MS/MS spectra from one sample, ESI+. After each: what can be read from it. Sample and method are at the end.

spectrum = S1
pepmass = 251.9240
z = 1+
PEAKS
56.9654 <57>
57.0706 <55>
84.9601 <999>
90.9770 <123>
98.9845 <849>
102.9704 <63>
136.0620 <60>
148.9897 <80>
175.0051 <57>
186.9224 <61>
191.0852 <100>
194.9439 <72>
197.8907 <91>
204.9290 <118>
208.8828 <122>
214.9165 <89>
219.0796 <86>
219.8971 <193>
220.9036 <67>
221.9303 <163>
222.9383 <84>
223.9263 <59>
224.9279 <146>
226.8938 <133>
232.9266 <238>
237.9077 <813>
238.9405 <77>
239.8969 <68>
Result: Likely inorganic or metal-containing ion. Confidence 0.80. tR 5.2 min.

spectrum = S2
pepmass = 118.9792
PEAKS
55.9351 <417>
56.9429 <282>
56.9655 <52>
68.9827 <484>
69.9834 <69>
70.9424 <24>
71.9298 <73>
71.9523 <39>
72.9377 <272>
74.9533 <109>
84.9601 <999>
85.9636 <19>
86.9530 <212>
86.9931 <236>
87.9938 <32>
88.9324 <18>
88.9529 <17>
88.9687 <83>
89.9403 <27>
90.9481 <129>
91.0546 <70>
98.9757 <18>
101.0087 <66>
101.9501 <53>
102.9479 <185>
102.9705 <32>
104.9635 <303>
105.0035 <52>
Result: Likely inorganic or metal-containing ion. Confidence 0.80. tR 5.3 min.

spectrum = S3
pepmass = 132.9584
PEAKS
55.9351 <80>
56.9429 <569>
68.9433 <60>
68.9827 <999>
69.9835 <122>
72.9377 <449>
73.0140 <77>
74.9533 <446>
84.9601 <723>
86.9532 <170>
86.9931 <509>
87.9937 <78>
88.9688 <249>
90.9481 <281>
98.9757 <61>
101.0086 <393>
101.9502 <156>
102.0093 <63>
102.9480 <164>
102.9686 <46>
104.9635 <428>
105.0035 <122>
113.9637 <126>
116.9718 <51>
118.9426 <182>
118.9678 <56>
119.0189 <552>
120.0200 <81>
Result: Likely inorganic or metal-containing ion. Confidence 0.80. tR 5.3 min.

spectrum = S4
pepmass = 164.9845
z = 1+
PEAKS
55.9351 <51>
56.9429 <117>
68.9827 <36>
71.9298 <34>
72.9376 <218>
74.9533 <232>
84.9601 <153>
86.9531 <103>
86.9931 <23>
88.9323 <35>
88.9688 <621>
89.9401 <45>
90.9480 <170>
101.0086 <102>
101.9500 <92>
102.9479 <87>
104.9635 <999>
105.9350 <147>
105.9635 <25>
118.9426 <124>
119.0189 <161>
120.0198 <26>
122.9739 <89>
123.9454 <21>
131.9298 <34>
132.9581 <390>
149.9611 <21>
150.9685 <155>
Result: Likely inorganic or metal-containing ion. Confidence 0.80. tR 5.3 min.

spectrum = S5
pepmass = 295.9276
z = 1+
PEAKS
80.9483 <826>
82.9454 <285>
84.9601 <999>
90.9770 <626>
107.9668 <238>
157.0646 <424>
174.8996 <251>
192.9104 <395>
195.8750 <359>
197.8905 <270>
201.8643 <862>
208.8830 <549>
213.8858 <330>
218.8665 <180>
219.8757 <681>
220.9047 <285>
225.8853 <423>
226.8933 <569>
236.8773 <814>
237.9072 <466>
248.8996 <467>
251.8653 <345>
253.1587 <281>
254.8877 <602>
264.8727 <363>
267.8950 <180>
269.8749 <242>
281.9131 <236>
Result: Likely inorganic or metal-containing ion. Confidence 0.80. tR 5.3 min.

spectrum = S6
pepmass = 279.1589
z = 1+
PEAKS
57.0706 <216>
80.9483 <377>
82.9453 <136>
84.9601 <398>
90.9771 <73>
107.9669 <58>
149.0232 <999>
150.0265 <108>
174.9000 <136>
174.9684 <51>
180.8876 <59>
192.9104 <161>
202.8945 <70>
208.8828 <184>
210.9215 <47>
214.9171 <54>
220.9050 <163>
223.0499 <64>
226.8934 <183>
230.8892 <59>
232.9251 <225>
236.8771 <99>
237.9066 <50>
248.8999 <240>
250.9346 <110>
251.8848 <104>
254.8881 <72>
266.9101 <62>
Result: Ion C16H23O4+, likely [M+H]+ of C16H22O4; structure open. Some main peaks are unassigned, so the spectrum may be mixed. tR 5.2 min.

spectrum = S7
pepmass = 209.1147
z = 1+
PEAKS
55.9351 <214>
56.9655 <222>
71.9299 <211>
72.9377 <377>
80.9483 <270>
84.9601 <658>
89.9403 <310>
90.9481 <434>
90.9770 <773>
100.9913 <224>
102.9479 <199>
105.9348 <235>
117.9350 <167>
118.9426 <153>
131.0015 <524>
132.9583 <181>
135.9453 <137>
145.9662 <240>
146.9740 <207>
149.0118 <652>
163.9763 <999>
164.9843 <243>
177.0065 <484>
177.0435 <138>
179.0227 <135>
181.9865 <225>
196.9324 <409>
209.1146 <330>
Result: Best ion formula, uncertain: C10H18NaO3+. This spectrum alone may not be enough to confirm it. Some main peaks are unassigned, so the spectrum may be mixed. tR 5.3 min.

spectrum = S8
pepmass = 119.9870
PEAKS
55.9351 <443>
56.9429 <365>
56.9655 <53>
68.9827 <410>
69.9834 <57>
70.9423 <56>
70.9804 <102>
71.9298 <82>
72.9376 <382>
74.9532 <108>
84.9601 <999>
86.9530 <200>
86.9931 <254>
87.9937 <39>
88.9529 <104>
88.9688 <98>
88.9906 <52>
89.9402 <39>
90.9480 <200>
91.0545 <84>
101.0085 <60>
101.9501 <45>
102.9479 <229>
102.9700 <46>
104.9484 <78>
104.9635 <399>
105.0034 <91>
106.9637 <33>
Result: Likely inorganic or metal-containing ion. Confidence 0.80. tR 5.3 min.

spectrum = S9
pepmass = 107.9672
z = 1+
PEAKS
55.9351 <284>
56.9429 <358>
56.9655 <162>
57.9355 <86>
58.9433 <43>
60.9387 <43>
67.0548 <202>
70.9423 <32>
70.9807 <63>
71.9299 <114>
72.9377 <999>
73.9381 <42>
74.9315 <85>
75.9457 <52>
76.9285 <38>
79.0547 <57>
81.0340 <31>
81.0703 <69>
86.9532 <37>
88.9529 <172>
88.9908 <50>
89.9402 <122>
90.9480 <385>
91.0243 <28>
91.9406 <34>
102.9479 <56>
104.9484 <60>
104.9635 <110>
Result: Likely inorganic or metal-containing ion. Confidence 0.80. tR 5.2 min.

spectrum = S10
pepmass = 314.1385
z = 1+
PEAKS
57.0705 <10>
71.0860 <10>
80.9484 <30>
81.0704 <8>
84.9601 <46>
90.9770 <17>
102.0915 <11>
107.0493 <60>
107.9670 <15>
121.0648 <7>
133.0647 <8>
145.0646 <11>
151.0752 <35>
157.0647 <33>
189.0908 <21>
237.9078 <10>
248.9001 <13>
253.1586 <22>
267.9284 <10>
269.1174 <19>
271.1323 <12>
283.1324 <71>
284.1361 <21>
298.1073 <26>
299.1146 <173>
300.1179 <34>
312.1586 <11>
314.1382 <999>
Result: Ion C18H20NO4+, likely [M+H]+ of C18H19NO4; structure open. Confidence 0.76. tR 5.3 min.
Peak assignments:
- m/z 57.0705 C4H9+
- m/z 71.0860 C5H11+
- m/z 81.0704 C6H9+
- m/z 102.0915 C5H12NO+
- m/z 107.0493 C7H7O+
- m/z 121.0648 C8H9O+
- m/z 133.0647 C9H9O+
- m/z 145.0646 C10H9O+
- m/z 151.0752 C9H11O2+
- m/z 157.0647 C11H9O+
- m/z 189.0908 C12H13O2+
- m/z 269.1174 C17H17O3+ (CH3NO lost)
- m/z 271.1323 C17H19O3+ (HNCO lost)
- m/z 298.1073 C17H16NO4+ (CH4 lost)
- m/z 299.1146 C17H17NO4+•
- m/z 314.1382 precursor

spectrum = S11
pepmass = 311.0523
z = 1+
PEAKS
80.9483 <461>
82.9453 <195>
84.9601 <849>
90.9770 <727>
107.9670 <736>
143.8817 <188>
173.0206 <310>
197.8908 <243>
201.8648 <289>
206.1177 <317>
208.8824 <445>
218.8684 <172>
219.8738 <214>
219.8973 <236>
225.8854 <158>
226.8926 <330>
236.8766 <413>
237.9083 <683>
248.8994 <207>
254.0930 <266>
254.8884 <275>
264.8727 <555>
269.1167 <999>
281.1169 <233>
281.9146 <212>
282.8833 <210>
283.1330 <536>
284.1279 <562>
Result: Likely inorganic or metal-containing ion. Confidence 0.80. tR 5.2 min.

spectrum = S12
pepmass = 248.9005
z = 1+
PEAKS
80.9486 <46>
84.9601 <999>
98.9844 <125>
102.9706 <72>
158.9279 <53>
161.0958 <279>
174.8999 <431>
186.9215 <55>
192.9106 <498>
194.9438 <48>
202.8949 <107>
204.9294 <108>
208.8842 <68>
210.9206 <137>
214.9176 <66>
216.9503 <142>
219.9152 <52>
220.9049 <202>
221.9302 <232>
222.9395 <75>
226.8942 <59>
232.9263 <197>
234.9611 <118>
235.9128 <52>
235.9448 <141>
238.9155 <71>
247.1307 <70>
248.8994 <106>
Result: Likely inorganic or metal-containing ion. Confidence 0.80. tR 5.2 min.

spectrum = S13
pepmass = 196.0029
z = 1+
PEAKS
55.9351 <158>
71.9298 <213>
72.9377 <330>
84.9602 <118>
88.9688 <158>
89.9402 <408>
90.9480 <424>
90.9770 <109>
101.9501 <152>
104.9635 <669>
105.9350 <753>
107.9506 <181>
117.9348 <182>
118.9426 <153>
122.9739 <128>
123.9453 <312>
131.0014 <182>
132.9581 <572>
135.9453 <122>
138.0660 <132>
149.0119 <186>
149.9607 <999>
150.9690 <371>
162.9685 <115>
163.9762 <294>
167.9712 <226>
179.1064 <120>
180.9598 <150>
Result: Likely inorganic or metal-containing ion. Confidence 0.80. tR 5.2 min.

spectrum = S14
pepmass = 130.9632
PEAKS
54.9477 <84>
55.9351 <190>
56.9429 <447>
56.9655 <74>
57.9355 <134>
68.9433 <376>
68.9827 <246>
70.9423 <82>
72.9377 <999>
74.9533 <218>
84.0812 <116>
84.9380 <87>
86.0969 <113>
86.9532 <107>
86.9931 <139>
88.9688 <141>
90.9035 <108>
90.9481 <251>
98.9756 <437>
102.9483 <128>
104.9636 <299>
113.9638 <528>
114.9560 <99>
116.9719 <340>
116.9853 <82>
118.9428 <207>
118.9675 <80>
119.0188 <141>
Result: Likely inorganic or metal-containing ion. Confidence 0.80. tR 5.2 min.

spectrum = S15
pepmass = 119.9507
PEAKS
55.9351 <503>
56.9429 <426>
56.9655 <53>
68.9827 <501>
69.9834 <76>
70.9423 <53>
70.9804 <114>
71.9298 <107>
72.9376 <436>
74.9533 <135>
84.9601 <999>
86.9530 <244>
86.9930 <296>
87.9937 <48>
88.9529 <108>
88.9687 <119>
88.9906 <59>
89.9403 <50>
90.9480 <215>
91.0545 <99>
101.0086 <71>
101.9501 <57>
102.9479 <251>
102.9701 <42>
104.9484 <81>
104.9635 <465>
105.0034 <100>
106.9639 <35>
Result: Likely inorganic or metal-containing ion. Confidence 0.80. tR 5.3 min.

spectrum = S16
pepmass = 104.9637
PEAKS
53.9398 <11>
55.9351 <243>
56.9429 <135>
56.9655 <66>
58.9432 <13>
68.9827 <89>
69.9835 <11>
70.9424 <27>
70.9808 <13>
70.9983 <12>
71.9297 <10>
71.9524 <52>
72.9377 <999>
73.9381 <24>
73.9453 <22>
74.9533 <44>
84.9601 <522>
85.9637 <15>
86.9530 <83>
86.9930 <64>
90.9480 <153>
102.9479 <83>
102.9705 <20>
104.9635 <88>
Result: Likely inorganic or metal-containing ion. Confidence 0.80. tR 5.3 min.

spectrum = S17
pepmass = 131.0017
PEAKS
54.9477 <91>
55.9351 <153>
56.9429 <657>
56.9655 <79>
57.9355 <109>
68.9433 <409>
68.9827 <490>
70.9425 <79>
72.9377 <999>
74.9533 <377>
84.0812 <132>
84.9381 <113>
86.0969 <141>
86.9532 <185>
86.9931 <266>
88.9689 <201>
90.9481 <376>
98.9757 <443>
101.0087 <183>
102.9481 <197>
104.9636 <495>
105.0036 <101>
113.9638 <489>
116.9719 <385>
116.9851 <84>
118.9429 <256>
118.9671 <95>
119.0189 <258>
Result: Likely inorganic or metal-containing ion. Confidence 0.80. tR 5.2 min.

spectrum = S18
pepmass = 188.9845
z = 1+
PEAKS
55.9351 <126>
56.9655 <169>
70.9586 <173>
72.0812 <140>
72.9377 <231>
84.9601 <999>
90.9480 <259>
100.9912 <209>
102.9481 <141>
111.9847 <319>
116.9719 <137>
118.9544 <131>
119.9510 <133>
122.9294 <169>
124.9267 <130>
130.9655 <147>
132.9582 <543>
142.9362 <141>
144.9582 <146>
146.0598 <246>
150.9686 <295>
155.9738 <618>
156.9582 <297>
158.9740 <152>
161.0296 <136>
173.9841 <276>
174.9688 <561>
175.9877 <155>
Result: Likely inorganic or metal-containing ion. Confidence 0.80. tR 5.3 min.

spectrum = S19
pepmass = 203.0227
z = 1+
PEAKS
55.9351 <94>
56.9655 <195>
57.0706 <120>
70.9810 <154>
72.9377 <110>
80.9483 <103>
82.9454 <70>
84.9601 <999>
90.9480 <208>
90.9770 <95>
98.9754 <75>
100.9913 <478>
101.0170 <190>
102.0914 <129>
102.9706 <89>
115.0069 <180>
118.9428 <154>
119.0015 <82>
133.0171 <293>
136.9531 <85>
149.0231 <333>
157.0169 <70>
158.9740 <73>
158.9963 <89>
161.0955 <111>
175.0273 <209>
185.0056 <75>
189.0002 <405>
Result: Likely calcium adduct ion: CaC7H10NO2Na+. Confidence 0.62. tR 5.2 min.

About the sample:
Source: Nelumbo nucifera
Mass spectrometer: Q Exactive
Study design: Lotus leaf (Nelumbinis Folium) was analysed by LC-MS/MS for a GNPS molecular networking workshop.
Method: Q Exactive
Material: leaf
Study: Workshop molecular network
